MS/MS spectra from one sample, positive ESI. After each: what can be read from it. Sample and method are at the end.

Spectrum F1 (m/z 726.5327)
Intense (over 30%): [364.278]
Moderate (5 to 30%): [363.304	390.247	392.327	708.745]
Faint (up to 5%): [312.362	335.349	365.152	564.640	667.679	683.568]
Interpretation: Candidate ion formulas, none certain: C44H72NO7+ (52% of fragment height). Elutes at 3463 s.

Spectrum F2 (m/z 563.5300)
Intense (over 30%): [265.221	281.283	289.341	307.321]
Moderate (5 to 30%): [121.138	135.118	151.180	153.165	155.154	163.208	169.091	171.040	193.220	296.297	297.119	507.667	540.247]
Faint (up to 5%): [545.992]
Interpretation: Fragments with one fitting formula: 171.040 C6H7N2O4+, 155.154 C9H19N2+. Elutes at 3506 s.

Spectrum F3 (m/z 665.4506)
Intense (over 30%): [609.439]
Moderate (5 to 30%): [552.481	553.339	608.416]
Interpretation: Ion formula probably C42H64O4P+. What was isolated is the M+2 isotope of that ion. Elutes at 3543 s.

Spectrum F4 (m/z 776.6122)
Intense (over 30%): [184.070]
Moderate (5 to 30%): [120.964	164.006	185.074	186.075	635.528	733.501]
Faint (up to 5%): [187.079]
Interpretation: Ion formula probably C43H87NO8P+. A better scan would help confirm this. Elutes at 3581 s.

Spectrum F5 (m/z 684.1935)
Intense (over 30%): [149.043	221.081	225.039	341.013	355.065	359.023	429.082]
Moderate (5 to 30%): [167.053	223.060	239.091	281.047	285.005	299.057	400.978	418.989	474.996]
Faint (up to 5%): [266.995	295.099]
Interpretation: Reads as siloxane background ion. Elutes at 3681 s.

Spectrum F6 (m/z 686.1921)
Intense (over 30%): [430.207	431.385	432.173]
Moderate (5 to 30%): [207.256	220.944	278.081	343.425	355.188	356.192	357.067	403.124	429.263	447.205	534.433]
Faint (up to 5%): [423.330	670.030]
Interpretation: Ion formula probably C29H36NO18+. A better scan would help confirm this. Elutes at 3681 s.

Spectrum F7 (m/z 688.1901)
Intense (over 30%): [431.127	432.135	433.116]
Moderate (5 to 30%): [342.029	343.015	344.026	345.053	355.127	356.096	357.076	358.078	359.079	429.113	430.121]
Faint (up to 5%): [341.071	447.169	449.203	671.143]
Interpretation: Candidate ion formulas, none certain: C32H34NO16+ (95% of fragment height). Elutes at 3684 s.

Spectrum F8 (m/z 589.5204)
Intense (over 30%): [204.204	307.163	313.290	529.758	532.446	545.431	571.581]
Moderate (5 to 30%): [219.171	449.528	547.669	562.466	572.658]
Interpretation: Ion formula probably C38H69O4+. A better scan would help confirm this. Elutes at 3738 s.

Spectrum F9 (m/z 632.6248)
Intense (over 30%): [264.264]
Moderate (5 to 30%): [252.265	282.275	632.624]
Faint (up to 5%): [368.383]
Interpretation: Ion formula probably C42H80NO2+. What was isolated is the M+2 isotope of that ion. Elutes at 3753 s.

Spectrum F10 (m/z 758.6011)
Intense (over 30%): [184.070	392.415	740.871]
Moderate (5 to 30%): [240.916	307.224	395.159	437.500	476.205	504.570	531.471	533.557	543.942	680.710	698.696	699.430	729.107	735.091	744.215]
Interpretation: Ion formula probably C43H85NO7P+. A better scan would help confirm this. Elutes at 3784 s.

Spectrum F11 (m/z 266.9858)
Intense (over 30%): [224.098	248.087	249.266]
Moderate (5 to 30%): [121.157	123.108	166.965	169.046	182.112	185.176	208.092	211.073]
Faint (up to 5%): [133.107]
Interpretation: Reads as inorganic or metal-containing ion. A better scan would help confirm this. Elutes at 3785 s.

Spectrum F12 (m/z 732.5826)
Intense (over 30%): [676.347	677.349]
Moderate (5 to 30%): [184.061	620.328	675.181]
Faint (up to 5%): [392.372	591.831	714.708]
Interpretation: Ion formula probably C41H81NO7P+. What was isolated is the M+2 isotope of that ion. Elutes at 3788 s.

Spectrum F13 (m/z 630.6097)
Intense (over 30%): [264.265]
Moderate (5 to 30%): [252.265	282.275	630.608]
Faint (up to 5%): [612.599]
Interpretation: Reads as inorganic or metal-containing ion. A better scan would help confirm this. Elutes at 3823 s.

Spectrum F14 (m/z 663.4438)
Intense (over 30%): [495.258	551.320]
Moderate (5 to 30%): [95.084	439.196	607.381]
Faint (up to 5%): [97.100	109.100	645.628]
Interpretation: Losses from the precursor: C4H8 to 607.381. Candidate ion formulas, none certain: C36H64NaO9+ (57% of fragment height). Elutes at 3847 s.

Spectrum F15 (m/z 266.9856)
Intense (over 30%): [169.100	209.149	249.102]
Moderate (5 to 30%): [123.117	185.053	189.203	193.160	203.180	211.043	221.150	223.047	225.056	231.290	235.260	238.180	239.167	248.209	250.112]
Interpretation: Reads as inorganic or metal-containing ion. A better scan would help confirm this. Elutes at 3891 s.

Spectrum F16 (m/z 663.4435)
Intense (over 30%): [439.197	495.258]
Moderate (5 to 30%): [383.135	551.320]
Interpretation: Candidate ion formulas, none certain: C38H63O9+ (78% of fragment height). Elutes at 3952 s.

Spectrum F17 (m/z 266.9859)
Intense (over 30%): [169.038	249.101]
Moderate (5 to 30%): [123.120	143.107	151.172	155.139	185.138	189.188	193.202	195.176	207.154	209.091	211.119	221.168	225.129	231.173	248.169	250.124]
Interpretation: Reads as inorganic or metal-containing ion. A better scan would help confirm this. Elutes at 3981 s.

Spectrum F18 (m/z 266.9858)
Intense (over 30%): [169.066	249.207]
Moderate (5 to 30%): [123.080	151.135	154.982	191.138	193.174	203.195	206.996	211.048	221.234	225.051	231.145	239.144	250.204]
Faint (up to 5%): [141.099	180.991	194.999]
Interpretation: Reads as inorganic or metal-containing ion. A better scan would help confirm this. Elutes at 4066 s.

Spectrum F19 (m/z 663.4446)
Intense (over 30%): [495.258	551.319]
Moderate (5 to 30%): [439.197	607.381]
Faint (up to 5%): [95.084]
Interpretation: Candidate ion formulas, none certain: C38H63O9+ (81% of fragment height). Elutes at 4074 s.

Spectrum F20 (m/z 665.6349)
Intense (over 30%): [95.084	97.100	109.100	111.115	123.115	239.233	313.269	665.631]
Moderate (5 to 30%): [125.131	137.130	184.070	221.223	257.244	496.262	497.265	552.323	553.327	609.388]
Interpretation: Reads as inorganic or metal-containing ion. A better scan would help confirm this. Elutes at 4079 s.

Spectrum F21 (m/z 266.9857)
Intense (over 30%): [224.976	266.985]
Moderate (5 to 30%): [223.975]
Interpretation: Reads as inorganic or metal-containing ion. Elutes at 4135 s.

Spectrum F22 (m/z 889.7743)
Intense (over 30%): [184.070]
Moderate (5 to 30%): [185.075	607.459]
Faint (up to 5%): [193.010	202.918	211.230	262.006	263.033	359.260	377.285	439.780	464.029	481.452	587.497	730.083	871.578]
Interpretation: Ion formula probably C51H106N2O7P+. Elutes at 4187 s.

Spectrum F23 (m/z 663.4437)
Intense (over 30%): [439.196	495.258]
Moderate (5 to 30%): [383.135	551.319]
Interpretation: Candidate ion formulas, none certain: C38H63O9+ (100% of fragment height). Elutes at 4202 s.

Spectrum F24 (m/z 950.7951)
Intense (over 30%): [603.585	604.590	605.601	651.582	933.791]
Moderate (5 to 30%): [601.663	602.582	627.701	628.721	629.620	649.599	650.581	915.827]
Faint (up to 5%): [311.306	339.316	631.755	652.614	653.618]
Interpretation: Ion formula probably C57H109NO7P+. A better scan would help confirm this. Elutes at 4203 s.
Assigned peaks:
601.663: C43H85+
603.585: C37H80O3P+
605.601: C44H77+
629.620: C43H81O2+
651.582: C41H80O3P+
933.791: C57H108NO6P+•

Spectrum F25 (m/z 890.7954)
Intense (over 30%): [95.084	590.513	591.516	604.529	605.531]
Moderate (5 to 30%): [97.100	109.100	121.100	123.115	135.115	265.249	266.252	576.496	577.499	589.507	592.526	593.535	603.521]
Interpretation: Ion formula probably C59H104NO4+. Another ion of the same compound would help confirm this. Elutes at 4249 s.
Assigned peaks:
576.496: C36H66NO4+
577.499: C40H65O2+
589.507: C37H67NO4+•
590.513: C37H68NO4+
591.516: C41H67O2+
603.521: C38H69NO4+•
604.529: C38H70NO4+
605.531: C42H69O2+

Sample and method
Organism or sample type: Homo sapiens
Instrument: LTQ Orbitrap Velos
Preparation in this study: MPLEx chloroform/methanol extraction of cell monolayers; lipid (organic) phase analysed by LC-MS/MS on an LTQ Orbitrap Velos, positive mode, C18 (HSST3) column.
Time: 48 h
Extract: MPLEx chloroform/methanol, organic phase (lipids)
Strain: Calu-3
Treatment: pandemic H1N1 influenza virus (Cal04)
Method: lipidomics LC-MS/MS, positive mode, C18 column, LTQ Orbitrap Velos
Material: cultured lung cells, lipid extract
Project: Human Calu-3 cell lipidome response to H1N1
Tags: omics, lipidomics, H7N9
